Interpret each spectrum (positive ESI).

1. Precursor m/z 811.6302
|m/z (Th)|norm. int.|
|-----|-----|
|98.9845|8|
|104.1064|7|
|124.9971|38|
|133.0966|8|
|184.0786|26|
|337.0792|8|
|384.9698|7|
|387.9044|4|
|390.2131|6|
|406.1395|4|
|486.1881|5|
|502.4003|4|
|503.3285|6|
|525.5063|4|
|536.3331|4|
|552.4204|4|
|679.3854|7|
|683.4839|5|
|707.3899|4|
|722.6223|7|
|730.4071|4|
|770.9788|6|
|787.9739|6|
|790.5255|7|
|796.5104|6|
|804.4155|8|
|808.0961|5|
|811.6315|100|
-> Best ion formula, uncertain: C46H88N2O7P+. This scan alone may not settle the call. Observed at 8.6 min.

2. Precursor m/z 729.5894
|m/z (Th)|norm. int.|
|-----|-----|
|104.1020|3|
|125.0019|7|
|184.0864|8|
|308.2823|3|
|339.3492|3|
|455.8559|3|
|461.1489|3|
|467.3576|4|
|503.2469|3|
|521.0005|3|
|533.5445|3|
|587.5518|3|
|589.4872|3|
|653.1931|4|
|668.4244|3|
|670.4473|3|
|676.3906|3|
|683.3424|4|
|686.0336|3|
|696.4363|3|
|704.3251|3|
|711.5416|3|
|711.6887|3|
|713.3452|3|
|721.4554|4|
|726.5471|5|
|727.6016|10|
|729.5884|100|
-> Best ion formula, uncertain: C41H82N2O6P+. This scan alone may not settle the call. Observed at 8.7 min.

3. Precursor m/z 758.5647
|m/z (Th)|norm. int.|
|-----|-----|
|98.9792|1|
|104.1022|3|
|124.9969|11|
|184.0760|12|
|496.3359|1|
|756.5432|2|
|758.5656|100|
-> Best ion formula, uncertain: C42H81NO8P+. This scan alone may not settle the call. Observed at 8.7 min.

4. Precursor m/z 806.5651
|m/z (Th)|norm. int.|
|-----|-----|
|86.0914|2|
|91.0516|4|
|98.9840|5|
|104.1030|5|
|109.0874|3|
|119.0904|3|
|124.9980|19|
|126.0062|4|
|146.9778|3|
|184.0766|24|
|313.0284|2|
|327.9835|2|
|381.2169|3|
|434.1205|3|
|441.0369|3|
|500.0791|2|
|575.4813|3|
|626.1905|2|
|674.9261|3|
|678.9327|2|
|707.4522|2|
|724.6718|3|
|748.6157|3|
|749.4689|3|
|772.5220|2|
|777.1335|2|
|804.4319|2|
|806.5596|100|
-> Composition C46H81NO8P+; not identified further. Observed at 8.8 min.

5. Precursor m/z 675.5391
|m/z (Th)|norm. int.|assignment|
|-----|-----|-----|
|104.1018|8||
|105.1059|2||
|112.0962|1||
|124.9973|32||
|184.0748|26|C12H10NO+|
|185.0686|2||
|340.1900|1||
|395.2604|1||
|622.3754|2||
|657.5250|8|C37H74N2O5P+ loss of H2O|
|659.5045|1|C36H72N2O6P+ loss of CH4|
|673.4412|2||
|675.5390|100|precursor|
-> Ion C37H76N2O6P+, likely [M+H]+ of C37H75N2O6P; structure open. Class: Sphingolipids. Estimated probability 0.98. Observed at 9.0 min.

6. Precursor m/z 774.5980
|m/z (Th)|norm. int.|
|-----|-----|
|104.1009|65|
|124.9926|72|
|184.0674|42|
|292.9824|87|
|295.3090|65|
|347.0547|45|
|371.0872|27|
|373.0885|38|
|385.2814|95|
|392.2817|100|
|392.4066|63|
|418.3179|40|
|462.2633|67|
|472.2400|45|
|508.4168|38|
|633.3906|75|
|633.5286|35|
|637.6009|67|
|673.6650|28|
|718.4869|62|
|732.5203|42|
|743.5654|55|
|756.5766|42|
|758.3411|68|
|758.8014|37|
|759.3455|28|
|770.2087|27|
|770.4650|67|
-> A weak lead: PC 35:1, C43H85NO8P, [M]+. Observed at 9.0 min.

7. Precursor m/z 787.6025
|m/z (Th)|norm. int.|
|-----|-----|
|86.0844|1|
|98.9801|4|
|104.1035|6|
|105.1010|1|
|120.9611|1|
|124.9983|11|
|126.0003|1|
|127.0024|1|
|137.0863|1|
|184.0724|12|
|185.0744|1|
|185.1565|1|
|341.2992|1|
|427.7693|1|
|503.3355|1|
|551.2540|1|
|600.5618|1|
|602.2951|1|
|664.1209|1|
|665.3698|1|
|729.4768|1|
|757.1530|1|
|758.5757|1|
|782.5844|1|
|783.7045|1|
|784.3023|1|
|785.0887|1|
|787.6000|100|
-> Best ion formula, uncertain: C44H85NO8P+. What was isolated is the M+1 isotope of that ion. Estimated probability 0.78. Observed at 9.1 min.

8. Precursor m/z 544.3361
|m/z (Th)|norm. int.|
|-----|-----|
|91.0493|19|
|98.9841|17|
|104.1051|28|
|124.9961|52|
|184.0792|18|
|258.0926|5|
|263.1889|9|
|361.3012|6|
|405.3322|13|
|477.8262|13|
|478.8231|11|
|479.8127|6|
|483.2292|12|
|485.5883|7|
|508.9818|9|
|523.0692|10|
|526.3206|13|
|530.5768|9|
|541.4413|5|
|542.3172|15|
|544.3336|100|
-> Best ion formula, uncertain: C28H51NO7P+. This scan alone may not settle the call. Observed at 9.1 min.

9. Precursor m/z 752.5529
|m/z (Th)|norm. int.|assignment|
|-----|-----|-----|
|105.0662|11||
|111.0867|10||
|119.0758|15||
|123.0790|11|C8H11O+|
|125.0004|20||
|269.2212|10||
|330.2892|10||
|359.2431|10||
|361.2625|100||
|362.2712|38||
|364.2625|16|C25H34NO+|
|387.2700|10||
|390.2967|12|C24H40NO3+|
|392.2920|22||
|393.3076|26||
|478.3040|13|C27H45NO4P+|
|484.3180|20|C26H47NO5P+|
|522.5005|9|C37H64N+|
|524.7453|10||
|552.2565|9||
|593.5240|12||
|605.5725|10||
|611.5397|62|C41H71O3+|
|612.5441|31|C37H75NO3P+|
|624.9957|12||
|673.4265|9||
|692.4860|25||
|697.5112|11|C40H74O7P+ loss of C3H5N|
-> Ion C43H79NO7P+, likely [M+H]+ of C43H78NO7P; structure open. Class: Glycerophospholipids. Estimated probability 0.74. Observed at 9.1 min.

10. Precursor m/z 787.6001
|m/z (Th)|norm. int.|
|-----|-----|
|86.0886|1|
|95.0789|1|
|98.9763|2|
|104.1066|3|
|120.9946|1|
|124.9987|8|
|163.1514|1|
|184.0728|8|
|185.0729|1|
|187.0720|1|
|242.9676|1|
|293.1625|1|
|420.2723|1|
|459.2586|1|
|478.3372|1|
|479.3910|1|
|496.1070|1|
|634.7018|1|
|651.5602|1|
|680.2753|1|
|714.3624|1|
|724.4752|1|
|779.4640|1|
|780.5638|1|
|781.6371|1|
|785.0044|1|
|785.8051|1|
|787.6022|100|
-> Best ion formula, uncertain: C44H85NO8P+. What was isolated is the M+1 isotope of that ion. Estimated probability 0.82. Observed at 9.2 min.

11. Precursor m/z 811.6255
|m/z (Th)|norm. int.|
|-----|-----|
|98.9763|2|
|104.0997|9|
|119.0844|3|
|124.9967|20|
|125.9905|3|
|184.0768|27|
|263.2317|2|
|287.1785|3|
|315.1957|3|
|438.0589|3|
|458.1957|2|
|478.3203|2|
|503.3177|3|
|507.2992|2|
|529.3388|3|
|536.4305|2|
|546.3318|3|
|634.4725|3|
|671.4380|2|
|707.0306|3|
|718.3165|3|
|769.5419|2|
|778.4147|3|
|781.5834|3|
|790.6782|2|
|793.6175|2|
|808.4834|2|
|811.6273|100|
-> Best ion formula, uncertain: C46H88N2O7P+. Observed at 9.2 min.

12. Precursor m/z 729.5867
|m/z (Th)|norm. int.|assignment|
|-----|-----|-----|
|95.0850|1|C7H11+|
|98.9895|1||
|104.1076|3|C5H14NO+|
|124.9994|12||
|184.0700|10||
|185.0728|3||
|266.2777|1||
|292.2981|1|C20H38N+|
|338.2655|1|C20H36NO3+|
|339.2996|1|C20H39N2O2+|
|384.0599|1||
|545.3839|1||
|549.8910|1||
|571.1818|1||
|586.4574|1|C33H65NO5P+|
|587.5157|1|C35H72O4P+|
|589.5508|3||
|590.5006|1||
|668.5131|1|C39H73O6P+•|
|675.4246|1||
|698.4982|1||
|711.5777|4|C41H80N2O5P+ loss of H2O|
|712.5755|3||
|724.5729|1||
|726.5624|1||
|727.1463|1||
|727.5783|1||
|729.5878|100|precursor|
-> Ion C41H82N2O6P+, likely [M+H]+ of C41H81N2O6P; structure open. Class: Sphingolipids. Estimated probability 0.98. Observed at 9.2 min.

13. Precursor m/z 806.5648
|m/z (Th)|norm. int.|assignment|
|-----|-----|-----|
|98.9818|2||
|104.1079|2||
|105.1123|2||
|124.9995|19||
|184.0752|23|C12H10NO+|
|186.0715|1||
|263.2368|2|C18H31O+|
|341.3112|1||
|394.2069|1||
|447.2690|1||
|478.3093|2|C27H45NO4P+|
|484.3966|1|C28H54NO5+|
|485.1130|1||
|522.1003|1||
|573.2994|1||
|613.2986|1||
|613.8722|1||
|685.5378|1||
|782.5323|1||
|783.6053|2||
|786.6151|1||
|789.4099|1||
|791.3477|2||
|791.6276|1||
|794.2011|1||
|806.5638|100|precursor|
-> Ion C46H81NO8P+, likely [M+H]+ of C46H80NO8P; structure open. Class: Glycerophospholipids. Estimated probability 0.83. Observed at 9.3 min.

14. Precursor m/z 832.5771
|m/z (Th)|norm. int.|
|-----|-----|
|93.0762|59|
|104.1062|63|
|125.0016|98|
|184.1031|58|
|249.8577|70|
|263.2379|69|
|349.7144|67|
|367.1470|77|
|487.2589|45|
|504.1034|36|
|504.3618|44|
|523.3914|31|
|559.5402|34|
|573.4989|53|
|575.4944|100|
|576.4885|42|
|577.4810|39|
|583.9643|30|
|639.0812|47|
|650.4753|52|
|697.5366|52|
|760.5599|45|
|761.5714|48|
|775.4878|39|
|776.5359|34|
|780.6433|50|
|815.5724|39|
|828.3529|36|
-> Best ion formula, uncertain: C48H83NO8P+. This scan alone may not settle the call. Observed at 9.5 min.

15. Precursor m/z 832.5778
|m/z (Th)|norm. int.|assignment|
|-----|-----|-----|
|184.0839|100||
|270.2484|31||
|283.0312|51||
|342.1787|37||
|361.2864|80||
|371.3081|98||
|419.1754|45||
|441.3247|78||
|462.9751|41||
|559.4474|24||
|573.4505|73|C36H61O5+|
|577.4730|47|C36H66O3P+|
|580.9216|27||
|650.5724|94||
|652.5257|65||
|718.3635|57||
|773.4977|29||
|774.4602|57||
|774.6473|63||
|775.5214|53|C45H76O8P+ loss of C3H7N|
|776.5822|61||
|815.6282|59||
|816.5519|39|C47H79NO8P+ loss of CH4|
|818.0266|76||
|818.4346|49||
|827.0038|59||
|829.8345|35||
|830.1944|55||
-> A weak lead: PC O-40:8;O, C48H82NO8P, [M+H]+. This scan alone may not settle the call. Estimated probability 0.69. Observed at 9.6 min.

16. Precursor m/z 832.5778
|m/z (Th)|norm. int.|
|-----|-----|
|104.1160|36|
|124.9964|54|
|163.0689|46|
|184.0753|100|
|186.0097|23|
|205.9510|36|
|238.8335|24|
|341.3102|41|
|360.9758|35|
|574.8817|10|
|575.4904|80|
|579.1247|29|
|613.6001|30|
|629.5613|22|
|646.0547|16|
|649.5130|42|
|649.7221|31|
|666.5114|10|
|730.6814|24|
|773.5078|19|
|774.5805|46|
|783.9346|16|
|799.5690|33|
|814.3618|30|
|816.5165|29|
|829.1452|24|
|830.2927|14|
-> Best ion formula, uncertain: C46H84NNaO8P+. This ion alone may not settle the call. Observed at 9.6 min.

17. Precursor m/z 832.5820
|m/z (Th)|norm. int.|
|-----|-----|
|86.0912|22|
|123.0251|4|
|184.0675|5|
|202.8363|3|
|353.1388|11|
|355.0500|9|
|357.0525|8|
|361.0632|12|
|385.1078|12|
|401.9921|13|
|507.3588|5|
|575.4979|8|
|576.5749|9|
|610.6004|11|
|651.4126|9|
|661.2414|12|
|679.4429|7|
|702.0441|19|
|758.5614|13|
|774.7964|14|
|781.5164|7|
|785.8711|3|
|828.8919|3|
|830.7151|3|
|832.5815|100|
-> Best ion formula, uncertain: C48H83NO8P+. This scan alone may not settle the call. Observed at 9.7 min.

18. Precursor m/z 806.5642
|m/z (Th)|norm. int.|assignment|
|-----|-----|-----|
|97.1000|1|C7H13+|
|98.9750|1||
|104.1046|8||
|107.0783|1||
|123.1188|1||
|124.9986|27||
|126.0289|1||
|184.0770|19||
|359.3235|1||
|363.2281|1||
|384.6798|1||
|387.2818|1||
|472.0260|1||
|479.3557|1||
|496.3386|3||
|503.3398|1||
|605.4537|1||
|606.5500|2||
|624.5070|1||
|639.6761|1||
|745.4849|1||
|749.5067|2|C43H74O8P+ loss of C3H7N|
|758.5607|1||
|782.5731|2||
|791.6241|2||
|795.6253|1||
|803.8109|1||
|806.5674|100|precursor|
-> Likely the lipid PC 38:6 (C46H80NO8P, [M+H]+). Estimated probability 0.74. Observed at 9.8 min.

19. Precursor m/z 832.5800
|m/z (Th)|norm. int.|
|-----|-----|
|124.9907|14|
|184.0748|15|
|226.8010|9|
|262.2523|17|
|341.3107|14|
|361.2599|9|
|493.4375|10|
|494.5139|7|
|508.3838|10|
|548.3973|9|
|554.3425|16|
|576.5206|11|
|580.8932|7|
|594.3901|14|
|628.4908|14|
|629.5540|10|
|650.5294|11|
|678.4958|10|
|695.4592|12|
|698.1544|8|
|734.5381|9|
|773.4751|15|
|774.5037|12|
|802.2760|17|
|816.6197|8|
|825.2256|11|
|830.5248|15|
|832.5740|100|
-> A weak lead: PC 40:7, C48H82NO8P, [M+H]+. Observed at 10.1 min.

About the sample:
Organism or sample type: Homo sapiens
Mass spectrometer: micrOTOF-Q II
Study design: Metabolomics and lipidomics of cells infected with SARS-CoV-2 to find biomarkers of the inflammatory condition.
Method: HPLC-MS, micrOTOF-Q II
Study: Study on the metabolomics and lipidomics approach of cells infected by SARS-CoV-2 virus (Brazil)
Tags: mass spectrometry, metabolomics, lipidomics, SARS-CoV-2
Repository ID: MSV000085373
